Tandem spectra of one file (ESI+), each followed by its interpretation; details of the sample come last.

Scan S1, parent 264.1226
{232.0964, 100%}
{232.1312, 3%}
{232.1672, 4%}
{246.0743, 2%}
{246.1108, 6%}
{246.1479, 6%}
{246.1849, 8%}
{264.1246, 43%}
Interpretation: C14H18NO4+; most likely C14H17NO4 as [M+H]+. No structure assigned. RT 4.5 min.
Annotated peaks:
232.0964: C13H14NO3+
246.1108: C14H16NO3+
264.1246: C14H18NO4+ precursor

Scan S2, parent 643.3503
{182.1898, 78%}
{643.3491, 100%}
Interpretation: Ion formula C27H56NaO15+; adduct and structure open. Another ion of the same compound would help confirm this. RT 3.9 min.

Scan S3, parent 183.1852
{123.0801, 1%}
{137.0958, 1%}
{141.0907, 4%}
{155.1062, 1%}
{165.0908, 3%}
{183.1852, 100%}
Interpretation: No formula scored well. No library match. RT 3.7 min.

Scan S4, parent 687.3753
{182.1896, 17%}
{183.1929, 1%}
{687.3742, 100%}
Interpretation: Tentative composition C29H60NaO16+. Another ion of the same compound would help confirm this. RT 4.0 min.

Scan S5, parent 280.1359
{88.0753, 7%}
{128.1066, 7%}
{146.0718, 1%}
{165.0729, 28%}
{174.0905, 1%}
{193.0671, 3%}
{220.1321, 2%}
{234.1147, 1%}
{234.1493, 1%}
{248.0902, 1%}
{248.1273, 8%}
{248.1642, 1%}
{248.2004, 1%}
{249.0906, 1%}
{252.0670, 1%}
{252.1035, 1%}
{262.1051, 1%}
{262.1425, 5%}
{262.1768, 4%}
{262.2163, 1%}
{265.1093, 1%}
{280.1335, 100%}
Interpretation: Candidate ion formulas, none certain: C15H22NO2S+ 0.71. If right, neutral C15H21NO2S, [M+H]+. Assuming C15H22NO2S+: peaks explained: 220.1321 C13H18NO2+, 193.0671 C11H13OS+, 165.0729 C10H13S+, 128.1066 C7H14NO+, 88.0753 C4H10NO+. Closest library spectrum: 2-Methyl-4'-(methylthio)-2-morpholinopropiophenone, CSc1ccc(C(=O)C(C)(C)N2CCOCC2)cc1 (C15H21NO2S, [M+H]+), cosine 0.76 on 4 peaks; too weak to name it. RT 5.0 min.

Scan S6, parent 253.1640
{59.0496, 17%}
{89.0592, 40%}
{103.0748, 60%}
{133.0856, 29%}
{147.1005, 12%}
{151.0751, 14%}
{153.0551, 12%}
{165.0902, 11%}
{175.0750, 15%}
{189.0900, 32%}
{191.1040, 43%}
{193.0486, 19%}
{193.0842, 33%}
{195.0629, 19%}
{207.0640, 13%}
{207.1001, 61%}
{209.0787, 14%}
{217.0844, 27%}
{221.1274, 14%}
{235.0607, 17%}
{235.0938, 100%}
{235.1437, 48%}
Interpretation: Ion formula C11H25O6+; adduct and structure open. This scan alone may not settle the call. RT 3.0 min.

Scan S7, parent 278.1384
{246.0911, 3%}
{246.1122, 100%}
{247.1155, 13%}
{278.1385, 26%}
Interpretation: Tentative composition C15H20NO4+. RT 3.9 min.
Annotated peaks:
246.1122: C14H16NO3+
278.1385: C15H20NO4+ precursor

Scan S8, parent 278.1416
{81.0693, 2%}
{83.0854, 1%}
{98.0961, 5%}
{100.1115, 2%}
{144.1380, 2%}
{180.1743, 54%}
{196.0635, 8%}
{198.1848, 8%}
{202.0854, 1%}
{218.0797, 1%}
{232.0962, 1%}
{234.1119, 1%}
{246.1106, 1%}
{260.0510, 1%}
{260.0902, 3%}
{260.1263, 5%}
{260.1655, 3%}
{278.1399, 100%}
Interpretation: Precursor loses SO3 to 198.1848. Candidate ion formulas, none certain: C12H24NO4S+ 0.85. If right, neutral C12H23NO4S, [M+H]+. Assuming C12H24NO4S+: main product ions: 198.1848 C12H24NO+, 196.0635 C6H14NO4S+, 180.1743 C12H22N+, 98.0961 C6H12N+. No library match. RT 2.6 min.

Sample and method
Source given for the study: environmental samples
Instrument: LTQ Orbitrap Elite
This injection: setting: coastal air; material: aerosol; method: LC-MS/MS positive mode, LTQ Orbitrap Elite; site: Border Field; latitude and longitude as deposited: 32.54 N, 117.12 W
Study: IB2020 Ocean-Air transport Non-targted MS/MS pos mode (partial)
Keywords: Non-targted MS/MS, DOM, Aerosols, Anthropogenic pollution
